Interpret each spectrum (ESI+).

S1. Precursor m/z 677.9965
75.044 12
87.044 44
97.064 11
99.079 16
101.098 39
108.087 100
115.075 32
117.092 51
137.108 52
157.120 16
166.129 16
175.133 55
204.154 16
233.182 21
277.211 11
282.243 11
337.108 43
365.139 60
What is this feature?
Small ions: 137.108 C8H13N2+, 117.092 C6H13O2+, 101.098 C6H13O+, 87.044 C4H7O2+, 75.044 C3H7O2+. No confident formula. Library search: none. Elutes at 7.9 min.

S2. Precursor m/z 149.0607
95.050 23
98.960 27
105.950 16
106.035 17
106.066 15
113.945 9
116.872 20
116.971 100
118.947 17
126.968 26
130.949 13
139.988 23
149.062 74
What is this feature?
Ion formula probably C9H9O2+. Much of the strong signal is not assigned to this ion. Elutes at 8.2 min.

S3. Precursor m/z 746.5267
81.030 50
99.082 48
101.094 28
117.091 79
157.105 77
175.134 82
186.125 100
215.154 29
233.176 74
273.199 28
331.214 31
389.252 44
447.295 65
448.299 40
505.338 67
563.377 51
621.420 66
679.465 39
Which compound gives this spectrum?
Small ions: 99.082 C6H11O+. No confident formula. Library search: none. Elutes at 8.2 min.

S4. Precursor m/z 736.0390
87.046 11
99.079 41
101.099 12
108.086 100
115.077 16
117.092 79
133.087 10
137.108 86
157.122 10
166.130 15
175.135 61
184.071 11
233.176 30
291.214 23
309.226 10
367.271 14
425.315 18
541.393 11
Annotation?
Small ions: 137.108 C8H13N2+, 133.087 C6H13O3+, 117.092 C6H13O2+. No confident formula. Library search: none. Elutes at 8.2 min.

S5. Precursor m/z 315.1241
105.017 4
105.034 26 C7H5O+ benzoyl
106.040 8
115.968 6
123.079 5
133.935 7
149.060 100 C9H9O2+ (*CCOC(=O)c1ccccc1)
149.894 5
150.067 33
166.077 8
191.977 8
249.874 5
251.913 7
268.958 5
279.967 4
294.920 7
309.962 6
313.236 4
What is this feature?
[M+H]+ of C18H18O5, probably Diethylene glycol dibenzoate, O=C(OCCOCCOC(=O)c1ccccc1)c1ccccc1. A better scan would help confirm this. Estimated probability 0.87. Elutes at 8.3 min.
Structure candidates for C18H18O5 [M+H]+, most likely first: Diethylene glycol dibenzoate, O=C(OCCOCCOC(=O)c1ccccc1)c1ccccc1 (87%); not listed (13%)

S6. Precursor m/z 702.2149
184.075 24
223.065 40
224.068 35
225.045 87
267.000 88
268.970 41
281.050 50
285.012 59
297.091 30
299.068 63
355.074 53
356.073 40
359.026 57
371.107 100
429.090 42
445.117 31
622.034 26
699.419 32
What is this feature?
Reads as siloxane background ion. A better scan would help confirm this. Estimated probability 0.93. Elutes at 8.5 min.

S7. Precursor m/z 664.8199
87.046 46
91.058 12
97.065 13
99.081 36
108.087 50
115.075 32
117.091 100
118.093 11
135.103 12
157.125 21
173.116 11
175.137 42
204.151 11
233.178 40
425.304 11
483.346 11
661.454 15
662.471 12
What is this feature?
Small ions: 87.046 C4H7O2+. No confident formula. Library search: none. Elutes at 8.6 min.

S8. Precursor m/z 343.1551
78.040 5
105.034 37 C7H5O+
105.054 7 C4H9O3+
117.968 8
127.113 11 C8H15O+
137.058 9
148.962 6
157.100 7
163.077 100 C10H11O2+
163.147 6
165.078 6
201.127 8
207.058 9
244.883 10
260.881 5
279.905 7
305.893 6
341.277 12
What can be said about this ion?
[M+H]+ of C20H22O5; best candidate, uncertain: Di(propylene glycol) dibenzoate, CC(COCC(C)OC(=O)c1ccccc1)OC(=O)c1ccccc1. Estimated probability 0.52. Elutes at 8.6 min.
Structure candidates for C20H22O5 [M+H]+, most likely first: Di(propylene glycol) dibenzoate, CC(COCC(C)OC(=O)c1ccccc1)OC(=O)c1ccccc1 (52%); 2-(2-benzoyloxypropoxy)propyl benzoate, CC(COC(=O)c1ccccc1)OCC(C)OC(=O)c1ccccc1 (9%); 3-(3-benzoyloxypropoxy)propyl benzoate, O=C(OCCCOCCCOC(=O)c1ccccc1)c1ccccc1 (6%); not listed (33%)

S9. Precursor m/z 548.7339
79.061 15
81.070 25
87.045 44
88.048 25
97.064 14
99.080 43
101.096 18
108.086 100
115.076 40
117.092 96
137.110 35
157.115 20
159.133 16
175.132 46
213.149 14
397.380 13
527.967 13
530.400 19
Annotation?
Small ions: 87.045 C4H7O2+. No confident formula. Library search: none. Elutes at 8.9 min.

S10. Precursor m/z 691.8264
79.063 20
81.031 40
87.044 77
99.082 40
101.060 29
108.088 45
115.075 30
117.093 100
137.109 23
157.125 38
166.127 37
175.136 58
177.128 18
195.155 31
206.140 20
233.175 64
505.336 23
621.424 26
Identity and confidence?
Small ions: 137.109 C8H13N2+, 87.044 C4H7O2+. No confident formula. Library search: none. Elutes at 9.0 min.

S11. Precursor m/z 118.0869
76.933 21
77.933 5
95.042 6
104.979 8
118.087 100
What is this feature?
Composition C5H12NO2+; not identified further. Elutes at 9.0 min.

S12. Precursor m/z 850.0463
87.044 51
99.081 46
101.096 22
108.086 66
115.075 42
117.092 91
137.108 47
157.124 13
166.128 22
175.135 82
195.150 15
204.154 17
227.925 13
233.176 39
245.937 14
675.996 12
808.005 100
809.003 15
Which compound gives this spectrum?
Small ions: 157.124 C9H17O2+, 137.108 C8H13N2+, 87.044 C4H7O2+. No confident formula. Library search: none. Elutes at 9.1 min.

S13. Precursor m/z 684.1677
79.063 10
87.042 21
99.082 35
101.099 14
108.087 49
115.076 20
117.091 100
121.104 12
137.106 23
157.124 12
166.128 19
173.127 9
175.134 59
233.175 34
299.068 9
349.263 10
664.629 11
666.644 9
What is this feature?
Small ions: 157.124 C9H17O2+. No confident formula. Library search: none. Elutes at 9.2 min.

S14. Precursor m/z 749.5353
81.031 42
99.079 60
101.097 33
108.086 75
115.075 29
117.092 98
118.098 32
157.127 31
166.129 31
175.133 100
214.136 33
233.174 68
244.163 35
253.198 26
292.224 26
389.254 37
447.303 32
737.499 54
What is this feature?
Small ions: 101.097 C6H13O+. No confident formula. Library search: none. Elutes at 9.3 min.

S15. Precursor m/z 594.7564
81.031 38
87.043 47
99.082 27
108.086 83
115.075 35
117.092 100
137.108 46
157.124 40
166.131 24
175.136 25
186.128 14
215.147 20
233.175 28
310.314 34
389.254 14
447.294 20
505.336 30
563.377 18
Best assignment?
Small ions: 157.124 C9H17O2+, 137.108 C8H13N2+, 87.043 C4H7O2+. No confident formula. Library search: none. Elutes at 9.3 min.

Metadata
Organism or sample type: Homo sapiens
Instrument: maXis
Study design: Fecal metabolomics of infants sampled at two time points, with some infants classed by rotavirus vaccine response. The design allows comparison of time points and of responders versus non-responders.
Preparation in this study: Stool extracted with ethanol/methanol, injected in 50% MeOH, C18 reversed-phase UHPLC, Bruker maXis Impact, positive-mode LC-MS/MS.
Material: stool
Clinical group: rotavirus vaccine non-responder
Recent antibiotic use: <1 month
Extract: ethanol extraction
Dataset: CMI - UVA Fecal Metabolomics 10.11.2018
Keywords: CMI, GNPS, Fecal, Metabolomics
